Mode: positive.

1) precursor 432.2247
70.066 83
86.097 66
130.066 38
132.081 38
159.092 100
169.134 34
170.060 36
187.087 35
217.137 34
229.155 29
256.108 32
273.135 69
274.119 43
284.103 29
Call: [M+H]+ of C21H29N5O5; a weak lead is CCC(C)C(NC(=O)C(CC(N)=O)NC(=O)C(N)Cc1c[nH]c2ccccc12)C(=O)O or something close to it. Likely class: Polypeptides. Retention time: 2.9 min.
Peak assignments: 70.066 C4H8N+; 86.097 C5H12N+; 130.066 C9H8N+; 132.081 C9H10N+; 159.092 C10H11N2+; 169.134 C9H17N2O+; 170.060 C11H8NO+; 187.087 C11H11N2O+; 229.155 C11H21N2O3+; 256.108 C14H14N3O2+ loss of C7H16N2O3; 273.135 C14H17N4O2+ loss of C7H13NO3; 274.119 C14H16N3O3+ loss of C7H14N2O2; 284.103 C15H14N3O3+ loss of C6H16N2O2

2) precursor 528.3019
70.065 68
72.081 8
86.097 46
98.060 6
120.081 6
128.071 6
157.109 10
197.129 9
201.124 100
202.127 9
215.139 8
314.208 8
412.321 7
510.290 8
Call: Fragments with one fitting formula: 157.109 C6H13N4O+, 128.071 C6H10NO2+, 120.081 C8H10N+, 98.060 C5H8NO+, 86.097 C5H12N+, 72.081 C4H10N+, 70.065 C4H8N+. Retention time: 3.0 min.

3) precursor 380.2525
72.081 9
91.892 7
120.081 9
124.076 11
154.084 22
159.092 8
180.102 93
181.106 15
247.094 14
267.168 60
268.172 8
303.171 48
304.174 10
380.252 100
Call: C18H35N3NaO4+; most likely C18H35N3O4 as [M+Na]+. No structure assigned. This scan alone may not settle the call. Retention time: 3.0 min.
Peak assignments: 72.081 C4H10N+; 120.081 C8H10N+; 124.076 C7H10NO+; 154.084 C6H13NNaO2+; 159.092 C10H11N2+; 180.102 C10H14NO2+; 267.168 C12H24N2NaO3+ loss of C6H11NO; 380.252 C18H35N3NaO4+ precursor

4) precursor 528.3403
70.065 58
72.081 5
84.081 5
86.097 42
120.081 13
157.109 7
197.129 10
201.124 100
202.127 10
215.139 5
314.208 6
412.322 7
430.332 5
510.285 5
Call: Best ion formula, uncertain: C25H46N5O7+. Retention time: 3.0 min.
Peak assignments: 70.065 C4H8N+; 72.081 C4H10N+; 84.081 C5H10N+; 86.097 C5H12N+; 120.081 C8H10N+; 157.109 C6H13N4O+; 197.129 C10H17N2O2+; 201.124 C9H17N2O3+; 215.139 C10H19N2O3+; 314.208 C15H28N3O4+

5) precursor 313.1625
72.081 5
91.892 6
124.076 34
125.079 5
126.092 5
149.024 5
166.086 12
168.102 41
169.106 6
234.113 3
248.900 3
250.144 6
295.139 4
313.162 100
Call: Fragments with one fitting formula: 126.092 C7H12NO+, 124.076 C7H10NO+, 72.081 C4H10N+. Retention time: 3.0 min.

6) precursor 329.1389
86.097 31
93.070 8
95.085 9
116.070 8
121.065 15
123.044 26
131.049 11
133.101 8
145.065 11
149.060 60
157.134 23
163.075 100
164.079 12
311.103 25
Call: Fragments with one fitting formula: 157.134 C8H17N2O+, 133.101 C10H13+, 123.044 C7H7O2+, 121.065 C8H9O+, 116.070 C5H10NO2+, 95.085 C7H11+, 93.070 C7H9+, 86.097 C5H12N+. Retention time: 3.1 min.

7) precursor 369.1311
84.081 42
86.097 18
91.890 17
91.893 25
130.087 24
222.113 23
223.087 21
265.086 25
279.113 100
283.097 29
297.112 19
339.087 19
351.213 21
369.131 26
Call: Fragments with one fitting formula: 130.087 C6H12NO2+, 86.097 C5H12N+, 84.081 C5H10N+. Retention time: 3.1 min.

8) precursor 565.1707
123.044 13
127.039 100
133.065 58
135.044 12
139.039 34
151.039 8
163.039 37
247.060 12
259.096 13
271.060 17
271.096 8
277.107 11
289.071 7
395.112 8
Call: C30H29O11+; most likely C30H28O11 as [M+H]+. No structure assigned. Retention time: 3.1 min.
Peak assignments: 123.044 C7H7O2+; 127.039 C6H7O3+; 133.065 C9H9O+; 135.044 C8H7O2+; 139.039 C7H7O3+; 151.039 C8H7O3+; 163.039 C9H7O3+; 247.060 C13H11O5+; 259.096 C15H15O4+; 271.060 C15H11O5+; 271.096 C16H15O4+; 277.107 C15H17O5+; 289.071 C15H13O6+; 395.112 C22H19O7+ loss of C8H10O4

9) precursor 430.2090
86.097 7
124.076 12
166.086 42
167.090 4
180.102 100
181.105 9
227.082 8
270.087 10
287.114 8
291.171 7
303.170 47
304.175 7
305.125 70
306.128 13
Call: Fragments with one fitting formula: 124.076 C7H10NO+, 86.097 C5H12N+. Retention time: 3.1 min.

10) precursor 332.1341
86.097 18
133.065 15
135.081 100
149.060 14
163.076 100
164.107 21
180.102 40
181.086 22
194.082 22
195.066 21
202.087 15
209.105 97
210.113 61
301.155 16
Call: Ranked ion formulas (unconfirmed): C14H22NO8+ (80% of fragment height). If C14H22NO8+: fragment formulas: 210.113 C11H16NO3+, 202.087 C12H12NO2+, 195.066 C10H11O4+, 194.082 C10H12NO3+, 181.086 C10H13O3+, 180.102 C10H14NO2+, 164.107 C10H14NO+, 163.076 C10H11O2+, 149.060 C9H9O2+, 135.081 C9H11O+, 133.065 C9H9O+. Retention time: 3.2 min.

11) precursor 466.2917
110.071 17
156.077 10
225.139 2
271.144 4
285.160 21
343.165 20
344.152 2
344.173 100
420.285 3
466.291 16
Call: Best ion formula, uncertain: C24H40N3O6+. This scan alone may not settle the call. Much of the strong signal is not assigned to this ion. Retention time: 3.2 min.

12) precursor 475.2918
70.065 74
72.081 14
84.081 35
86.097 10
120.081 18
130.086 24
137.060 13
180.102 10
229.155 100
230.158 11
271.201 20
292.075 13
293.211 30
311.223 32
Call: C25H39N4O5+; most likely C25H38N4O5 as [M+H]+. No structure assigned. Retention time: 3.2 min.
Peak assignments: 70.065 C4H8N+; 72.081 C4H10N+; 84.081 C5H10N+; 86.097 C5H12N+; 120.081 C8H10N+; 130.086 C6H12NO2+; 137.060 C8H9O2+; 180.102 C10H14NO2+; 229.155 C11H21N2O3+; 271.201 C14H27N2O3+; 293.211 C18H29O3+ loss of C7H10N4O2
Structure candidates for C25H38N4O5 [M+H]+, most likely first: CCC(C)C(NC(=O)C1CCCN1C(=O)C(Cc1ccccc1)NC(=O)C(N)C(C)C)C(=O)O (in silico) 0.06; CCC(C)C(NC(=O)C1CCCN1C(=O)C(N)Cc1ccccc1)C(=O)NC(C(=O)O)C(C)C 0.04; CCC(C)C(NC(=O)C1CCCN1C(=O)C(NC(=O)C(N)Cc1ccccc1)C(C)C)C(=O)O (in silico) 0.04; something else 0.86

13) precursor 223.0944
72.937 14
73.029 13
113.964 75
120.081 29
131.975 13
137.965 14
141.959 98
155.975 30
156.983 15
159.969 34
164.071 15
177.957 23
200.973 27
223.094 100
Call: Fragments with one fitting formula: 120.081 C8H10N+, 73.029 C3H5O2+. Retention time: 3.2 min.

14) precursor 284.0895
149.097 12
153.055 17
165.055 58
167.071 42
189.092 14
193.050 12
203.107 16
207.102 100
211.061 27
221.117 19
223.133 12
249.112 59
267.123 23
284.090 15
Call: Probably not a sample metabolite as such: calcium adduct ion, CaC8H19N3O4Na+. Retention time: 3.3 min.

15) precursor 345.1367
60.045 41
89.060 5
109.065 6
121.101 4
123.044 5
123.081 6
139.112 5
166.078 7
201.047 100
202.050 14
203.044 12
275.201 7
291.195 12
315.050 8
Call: [M+H]+ of C19H21ClN2O2; best candidate, uncertain: De(carboxymethoxy) cetirizine acetic acid, O=C(O)CN1CCN(C(c2ccccc2)c2ccc(Cl)cc2)CC1. Likely class: Benzene and substituted derivatives. Retention time: 3.3 min.
Peak assignments: 60.045 C2H6NO+; 109.065 C7H9O+; 123.044 C7H7O2+; 123.081 C8H11O+; 139.112 C9H15O+; 201.047 C13H10Cl+ loss of C6H12N2O2
Structure candidates for C19H21ClN2O2 [M+H]+, most likely first: De(carboxymethoxy) cetirizine acetic acid, O=C(O)CN1CCN(C(c2ccccc2)c2ccc(Cl)cc2)CC1 0.68; something else 0.32

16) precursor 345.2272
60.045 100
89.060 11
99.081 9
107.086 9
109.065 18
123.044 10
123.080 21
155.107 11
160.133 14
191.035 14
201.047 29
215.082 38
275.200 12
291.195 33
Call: Best ion formula, uncertain: C18H33O6+. Much of the strong signal is not assigned to this ion. Retention time: 3.3 min.

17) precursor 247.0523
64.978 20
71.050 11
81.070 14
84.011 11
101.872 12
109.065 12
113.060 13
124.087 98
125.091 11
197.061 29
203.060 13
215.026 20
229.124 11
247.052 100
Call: Mass differences fit CH4O to 215.026. Fragments with one fitting formula: 109.065 C7H9O+, 81.070 C6H9+. Retention time: 3.4 min.

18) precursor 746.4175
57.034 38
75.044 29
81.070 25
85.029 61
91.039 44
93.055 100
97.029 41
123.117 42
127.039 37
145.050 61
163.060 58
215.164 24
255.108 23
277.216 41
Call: Best ion formula, uncertain: C33H64NO17+. Retention time: 3.4 min.
Peak assignments: 57.034 C3H5O+; 75.044 C3H7O2+; 81.070 C6H9+; 85.029 C4H5O2+; 91.039 C3H7O3+; 93.055 C3H9O3+; 97.029 C5H5O2+; 123.117 C9H15+; 127.039 C6H7O3+; 145.050 C6H9O4+; 163.060 C6H11O5+; 215.164 C12H23O3+; 255.108 C9H19O8+; 277.216 C18H29O2+

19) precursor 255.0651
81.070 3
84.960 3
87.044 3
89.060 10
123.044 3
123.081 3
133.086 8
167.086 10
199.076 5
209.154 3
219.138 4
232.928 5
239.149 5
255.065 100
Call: Best ion formula, uncertain: C15H11O4+. Retention time: 3.4 min.

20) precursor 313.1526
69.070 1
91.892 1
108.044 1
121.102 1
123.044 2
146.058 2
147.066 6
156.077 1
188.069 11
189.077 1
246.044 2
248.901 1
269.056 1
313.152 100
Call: Best ion formula, uncertain: C16H22N2NaO3+. Retention time: 3.5 min.
Peak assignments: 69.070 C5H9+; 108.044 C6H6NO+; 121.102 C9H13+ loss of C7H9N2NaO3; 123.044 C7H7O2+ loss of C9H15N2NaO; 146.058 C7H9NNaO+ loss of C9H13NO2; 188.069 C9H11NNaO2+ loss of C7H11NO; 189.077 C9H12NNaO2+•; 313.152 C16H22N2NaO3+ precursor

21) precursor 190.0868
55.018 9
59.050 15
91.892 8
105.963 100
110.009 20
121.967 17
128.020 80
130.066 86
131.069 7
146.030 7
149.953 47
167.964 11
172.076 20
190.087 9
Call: Best ion formula, uncertain: C11H12NO2+. The call may need more than this one scan. Much of the strong signal is not assigned to this ion. Retention time: 3.5 min.

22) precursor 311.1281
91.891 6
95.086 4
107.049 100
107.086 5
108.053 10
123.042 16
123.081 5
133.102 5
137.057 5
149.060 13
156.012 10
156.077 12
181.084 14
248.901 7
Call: Best ion formula, uncertain: C19H19O4+. Retention time: 3.6 min.
Peak assignments: 95.086 C7H11+; 107.049 C7H7O+; 107.086 C8H11+; 123.081 C8H11O+ loss of C11H8O3; 133.102 C10H13+ loss of C9H6O4; 149.060 C9H9O2+ loss of C10H10O2

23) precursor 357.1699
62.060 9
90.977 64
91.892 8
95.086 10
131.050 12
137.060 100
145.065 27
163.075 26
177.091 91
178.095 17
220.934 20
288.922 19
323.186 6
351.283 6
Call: Fragments with one fitting formula: 137.060 C8H9O2+, 95.086 C7H11+, 62.060 C2H8NO+. Retention time: 3.6 min.

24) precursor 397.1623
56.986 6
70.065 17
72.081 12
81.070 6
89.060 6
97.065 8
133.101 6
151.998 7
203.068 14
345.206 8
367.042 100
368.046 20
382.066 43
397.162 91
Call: Fragments with one fitting formula: 133.101 C10H13+, 97.065 C6H9O+, 89.060 C4H9O2+, 81.070 C6H9+, 72.081 C4H10N+, 70.065 C4H8N+. Retention time: 3.7 min.

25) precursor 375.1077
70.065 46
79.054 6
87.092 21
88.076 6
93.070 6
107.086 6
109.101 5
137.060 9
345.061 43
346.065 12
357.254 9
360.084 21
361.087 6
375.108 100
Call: Fragments with one fitting formula: 137.060 C8H9O2+, 109.101 C8H13+, 107.086 C8H11+, 93.070 C7H9+, 88.076 C4H10NO+, 87.092 C4H11N2+, 79.054 C6H7+, 70.065 C4H8N+. Retention time: 3.7 min.

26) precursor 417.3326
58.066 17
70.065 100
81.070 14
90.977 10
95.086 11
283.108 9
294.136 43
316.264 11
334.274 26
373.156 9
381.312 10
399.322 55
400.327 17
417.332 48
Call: Best ion formula, uncertain: C22H45N2O5+. Another ion of the same compound would help confirm this. Retention time: 3.7 min.
Peak assignments: 58.066 C3H8N+; 70.065 C4H8N+; 81.070 C6H9+; 95.086 C7H11+; 316.264 C21H34NO+ loss of CH11NO4; 334.274 C21H36NO2+ loss of CH9NO3; 381.312 C22H41N2O3+ loss of 2 H2O; 399.322 C22H43N2O4+ loss of H2O; 417.332 C22H45N2O5+ precursor

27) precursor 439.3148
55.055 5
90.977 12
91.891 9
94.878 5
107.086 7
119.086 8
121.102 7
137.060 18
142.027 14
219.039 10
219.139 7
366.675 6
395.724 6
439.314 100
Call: Fragments with one fitting formula: 137.060 C8H9O2+, 121.102 C9H13+, 119.086 C9H11+, 107.086 C8H11+, 55.055 C4H7+. Retention time: 3.7 min.

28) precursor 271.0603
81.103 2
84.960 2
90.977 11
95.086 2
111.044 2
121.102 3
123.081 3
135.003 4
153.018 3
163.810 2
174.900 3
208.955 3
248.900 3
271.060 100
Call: Best ion formula, uncertain: C15H11O5+. This scan alone may not settle the call. Retention time: 3.8 min.

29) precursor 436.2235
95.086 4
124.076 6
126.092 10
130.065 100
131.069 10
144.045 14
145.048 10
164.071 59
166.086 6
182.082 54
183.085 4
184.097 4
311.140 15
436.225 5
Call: Best ion formula, uncertain: C25H30N3O4+. Retention time: 3.8 min.
Peak assignments: 95.086 C7H11+; 124.076 C7H10NO+; 126.092 C7H12NO+; 130.065 C9H8N+; 144.045 C9H6NO+; 164.071 C9H10NO2+; 166.086 C9H12NO2+; 182.082 C9H12NO3+; 311.140 C18H19N2O3+ loss of C7H11NO; 436.225 C25H30N3O4+ precursor

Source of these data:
Organism: Homo sapiens
Acquired on: Q Exactive
Preparation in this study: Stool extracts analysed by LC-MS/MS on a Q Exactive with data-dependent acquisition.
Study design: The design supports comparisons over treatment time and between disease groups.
Clinical group: inflammatory bowel disease
Time: week 2
Material: feces
Project: Untargeted Metabolomics Samples UCSD
